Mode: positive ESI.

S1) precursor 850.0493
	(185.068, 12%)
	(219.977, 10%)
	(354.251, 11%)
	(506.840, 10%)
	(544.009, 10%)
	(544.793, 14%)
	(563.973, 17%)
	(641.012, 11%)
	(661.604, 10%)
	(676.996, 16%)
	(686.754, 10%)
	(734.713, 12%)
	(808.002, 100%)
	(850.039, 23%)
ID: Losses from the precursor: C3H6 to 808.002. No formula scored well. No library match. RT = 469 s

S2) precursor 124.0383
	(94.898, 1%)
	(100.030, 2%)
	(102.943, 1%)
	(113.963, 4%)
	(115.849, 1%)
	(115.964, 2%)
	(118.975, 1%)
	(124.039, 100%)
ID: Tentative composition C6H6NO2+. This scan alone may not settle the call. RT = 470 s

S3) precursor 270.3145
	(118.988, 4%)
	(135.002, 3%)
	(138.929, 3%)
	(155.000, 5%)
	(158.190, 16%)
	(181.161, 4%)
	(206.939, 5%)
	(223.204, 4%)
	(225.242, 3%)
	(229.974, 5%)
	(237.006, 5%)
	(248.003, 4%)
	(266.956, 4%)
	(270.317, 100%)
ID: Tentative composition C18H40N+. RT = 475 s

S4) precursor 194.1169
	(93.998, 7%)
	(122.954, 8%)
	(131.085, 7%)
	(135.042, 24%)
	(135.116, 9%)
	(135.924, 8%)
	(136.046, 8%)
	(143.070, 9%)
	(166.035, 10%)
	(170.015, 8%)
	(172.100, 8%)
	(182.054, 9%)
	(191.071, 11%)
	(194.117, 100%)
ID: Tentative composition C11H16NO2+. RT = 480 s

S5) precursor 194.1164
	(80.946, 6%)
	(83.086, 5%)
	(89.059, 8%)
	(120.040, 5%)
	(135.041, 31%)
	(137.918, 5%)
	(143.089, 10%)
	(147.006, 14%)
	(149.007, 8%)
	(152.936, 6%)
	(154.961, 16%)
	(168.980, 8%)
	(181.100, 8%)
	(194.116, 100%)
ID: Tentative composition C11H16NO2+. This scan alone may not settle the call. RT = 481 s

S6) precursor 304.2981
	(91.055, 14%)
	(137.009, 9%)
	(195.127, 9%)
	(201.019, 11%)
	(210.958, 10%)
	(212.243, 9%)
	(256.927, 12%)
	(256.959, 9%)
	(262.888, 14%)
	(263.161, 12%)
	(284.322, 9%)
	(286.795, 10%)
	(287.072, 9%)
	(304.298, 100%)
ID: Tentative composition C21H38N+. This scan alone may not settle the call. RT = 492 s

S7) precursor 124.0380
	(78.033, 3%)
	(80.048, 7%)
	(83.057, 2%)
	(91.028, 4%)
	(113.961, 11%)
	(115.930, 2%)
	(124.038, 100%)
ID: Losses from the precursor: CO2 to 80.048, CH2O2 to 78.033. No formula scored well. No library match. RT = 494 s

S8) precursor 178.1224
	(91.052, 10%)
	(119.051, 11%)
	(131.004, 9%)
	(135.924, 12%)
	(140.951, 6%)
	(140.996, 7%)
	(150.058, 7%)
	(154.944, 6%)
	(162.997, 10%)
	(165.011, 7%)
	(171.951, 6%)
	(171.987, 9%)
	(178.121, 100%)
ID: Tentative composition C11H16NO+. RT = 496 s

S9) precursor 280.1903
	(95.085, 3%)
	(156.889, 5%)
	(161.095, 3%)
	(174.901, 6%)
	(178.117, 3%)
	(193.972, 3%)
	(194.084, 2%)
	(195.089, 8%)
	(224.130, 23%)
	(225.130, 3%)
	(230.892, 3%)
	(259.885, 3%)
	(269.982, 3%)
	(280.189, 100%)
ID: Ion C16H26NO3+, likely [M+H]+ of C16H25NO3; structure open. RT = 497 s

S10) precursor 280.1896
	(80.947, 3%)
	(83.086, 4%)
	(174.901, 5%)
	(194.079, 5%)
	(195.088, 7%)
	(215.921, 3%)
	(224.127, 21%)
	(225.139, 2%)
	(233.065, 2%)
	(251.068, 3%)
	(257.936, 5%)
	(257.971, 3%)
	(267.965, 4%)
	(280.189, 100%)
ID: Tentative composition C16H26NO3+. RT = 499 s

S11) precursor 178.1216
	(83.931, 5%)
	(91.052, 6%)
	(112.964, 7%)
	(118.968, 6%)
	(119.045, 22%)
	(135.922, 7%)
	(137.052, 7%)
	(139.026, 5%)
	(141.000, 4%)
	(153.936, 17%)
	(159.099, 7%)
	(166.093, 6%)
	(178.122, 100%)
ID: Composition C11H16NO+; not identified further. This scan alone may not settle the call. RT = 499 s

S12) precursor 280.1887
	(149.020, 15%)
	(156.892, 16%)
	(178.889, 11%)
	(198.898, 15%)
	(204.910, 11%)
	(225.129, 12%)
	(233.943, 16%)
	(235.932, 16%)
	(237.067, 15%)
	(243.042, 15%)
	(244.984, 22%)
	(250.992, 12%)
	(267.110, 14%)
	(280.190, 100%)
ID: Tentative composition C16H26NO3+. This scan alone may not settle the call. Much of the strong signal is not assigned to this ion. RT = 500 s

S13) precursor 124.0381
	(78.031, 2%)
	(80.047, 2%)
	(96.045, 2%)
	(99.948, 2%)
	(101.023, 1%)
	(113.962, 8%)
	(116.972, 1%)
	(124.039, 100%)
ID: Losses from the precursor: CH2O2 to 78.031. No formula scored well. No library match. RT = 511 s

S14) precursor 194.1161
	(125.961, 7%)
	(135.043, 88%) (C8H7O2+ loss of C3H9N)
	(136.047, 6%)
	(137.104, 9%)
	(140.978, 10%)
	(149.081, 9%)
	(153.934, 7%)
	(172.952, 12%)
	(194.117, 100%) (C11H16NO2+ (precursor))
ID: Composition C11H16NO2+; not identified further. This scan alone may not settle the call. RT = 512 s

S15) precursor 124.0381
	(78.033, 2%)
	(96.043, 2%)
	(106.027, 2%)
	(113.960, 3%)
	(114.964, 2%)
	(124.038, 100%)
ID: Tentative composition C6H6NO2+. This scan alone may not settle the call. RT = 520 s

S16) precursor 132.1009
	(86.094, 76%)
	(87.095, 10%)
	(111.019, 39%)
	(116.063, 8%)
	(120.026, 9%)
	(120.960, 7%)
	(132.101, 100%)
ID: Tentative composition C6H14NO2+. This scan alone may not settle the call. RT = 528 s

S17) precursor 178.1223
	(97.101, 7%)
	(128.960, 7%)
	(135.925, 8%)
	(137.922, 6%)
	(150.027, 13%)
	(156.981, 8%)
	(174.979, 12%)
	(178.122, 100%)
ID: Tentative composition C11H16NO+. RT = 532 s

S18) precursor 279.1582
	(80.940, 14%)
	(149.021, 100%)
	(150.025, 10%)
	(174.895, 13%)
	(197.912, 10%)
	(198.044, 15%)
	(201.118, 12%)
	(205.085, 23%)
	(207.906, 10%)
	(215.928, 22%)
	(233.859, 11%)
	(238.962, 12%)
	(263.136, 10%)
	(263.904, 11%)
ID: Composition C16H23O4+; not identified further. Much of the strong signal is not assigned to this ion. RT = 540 s

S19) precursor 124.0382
	(80.049, 5%) (C5H6N+ loss of CO2)
	(81.067, 2%)
	(96.043, 4%) (C5H6NO+ loss of CO)
	(99.950, 2%)
	(108.956, 1%)
	(113.962, 2%)
	(114.964, 1%)
	(115.945, 1%)
	(124.038, 100%) (C6H6NO2+ (precursor))
ID: Ion C6H6NO2+, likely [M+H]+ of C6H5NO2; structure open. This scan alone may not settle the call. RT = 544 s.
Chance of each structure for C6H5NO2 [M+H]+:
- nicotinic acid, O=C(O)c1cccnc1 (0.23)
- other (0.77)

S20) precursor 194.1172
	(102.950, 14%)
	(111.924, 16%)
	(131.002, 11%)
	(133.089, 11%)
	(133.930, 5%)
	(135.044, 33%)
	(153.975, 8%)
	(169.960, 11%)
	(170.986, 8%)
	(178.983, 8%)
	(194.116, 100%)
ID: Ion C11H16NO2+, likely [M+H]+ of C11H15NO2; structure open. RT = 546 s

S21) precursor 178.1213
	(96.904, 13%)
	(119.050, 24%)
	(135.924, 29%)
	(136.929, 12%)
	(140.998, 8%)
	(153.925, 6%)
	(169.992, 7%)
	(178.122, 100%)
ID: Composition C11H16NO+; not identified further. This scan alone may not settle the call. RT = 565 s

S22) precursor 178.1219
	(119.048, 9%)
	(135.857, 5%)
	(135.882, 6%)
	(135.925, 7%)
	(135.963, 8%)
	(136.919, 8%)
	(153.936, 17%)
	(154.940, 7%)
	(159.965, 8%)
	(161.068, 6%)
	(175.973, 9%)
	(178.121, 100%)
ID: Composition C11H16NO+; not identified further. This scan alone may not settle the call. RT = 566 s

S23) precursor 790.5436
	(184.072, 100%) (C5H15NO4P+)
	(185.076, 13%)
	(265.250, 6%) (C18H33O+)
	(339.290, 14%) (C21H39O3+)
	(605.549, 42%) (C39H73O4+ loss of C6H4NO4P)
	(606.553, 25%)
	(649.518, 62%) (C43H69O4+ loss of C2H8NO4P)
	(650.523, 41%) (C39H73NO4P+ loss of C6H4O4)
	(651.525, 14%)
	(786.594, 9%)
	(787.601, 19%)
	(788.549, 18%)
	(788.620, 10%)
	(790.541, 65%) (C45H77NO8P+ (precursor))
ID: Tentative composition C45H77NO8P+. Class: Glycerophospholipids. This scan alone may not settle the call. RT = 571 s

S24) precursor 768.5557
	(161.131, 8%) (C12H17+)
	(164.007, 15%)
	(184.073, 100%) (C5H15NO4P+)
	(341.306, 9%)
	(603.528, 7%)
	(604.525, 6%) (C38H70NO4+ loss of C5H9O4P)
	(624.507, 7%)
	(625.466, 6%)
	(625.525, 13%)
	(627.535, 27%) (C41H71O4+ loss of C2H8NO4P)
	(628.537, 14%) (C37H75NO4P+ loss of C6H4O4)
	(766.535, 23%)
	(767.040, 6%)
	(768.558, 34%) (C43H79NO8P+ (precursor))
ID: Tentative composition C43H79NO8P+. Class: Glycerophospholipids. RT = 573 s

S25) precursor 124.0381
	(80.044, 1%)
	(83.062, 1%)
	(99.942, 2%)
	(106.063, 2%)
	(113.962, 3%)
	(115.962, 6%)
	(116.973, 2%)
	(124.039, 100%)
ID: Tentative composition C6H6NO2+. This scan alone may not settle the call. RT = 577 s

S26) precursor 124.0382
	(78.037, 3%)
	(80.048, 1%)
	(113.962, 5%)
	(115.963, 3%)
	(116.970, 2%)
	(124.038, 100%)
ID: Tentative composition C6H6NO2+. This scan alone may not settle the call. RT = 580 s

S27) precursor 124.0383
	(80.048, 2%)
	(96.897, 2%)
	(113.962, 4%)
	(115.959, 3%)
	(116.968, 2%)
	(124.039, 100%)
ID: Composition C6H6NO2+; not identified further. This scan alone may not settle the call. RT = 581 s

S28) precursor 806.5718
	(125.000, 4%) (C2H6O4P+)
	(146.983, 3%)
	(184.072, 100%) (C5H15NO4P+)
	(185.070, 3%)
	(236.013, 2%)
	(339.291, 3%)
	(520.491, 2%)
	(529.264, 3%)
	(599.514, 3%)
	(605.549, 2%)
	(625.515, 3%)
	(748.499, 3%)
	(804.556, 4%)
	(806.567, 30%) (C46H81NO8P+ (precursor))
ID: A weak lead: PC 38:6, C46H80NO8P, [M+H]+. This scan alone may not settle the call. RT = 591 s

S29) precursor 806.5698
	(123.115, 3%)
	(124.999, 2%)
	(184.073, 100%) (C5H15NO4P+)
	(185.077, 8%)
	(187.985, 2%)
	(283.990, 3%)
	(359.050, 2%)
	(623.530, 3%)
	(625.521, 4%)
	(626.519, 3%)
	(747.492, 3%)
	(784.409, 2%)
	(802.695, 3%)
	(806.572, 14%) (C46H81NO8P+ (precursor))
ID: A weak lead: PC 38:6, C46H80NO8P, [M+H]+. This scan alone may not settle the call. RT = 592 s

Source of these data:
Mass spectrometer: maXis
Run type: blank
Study: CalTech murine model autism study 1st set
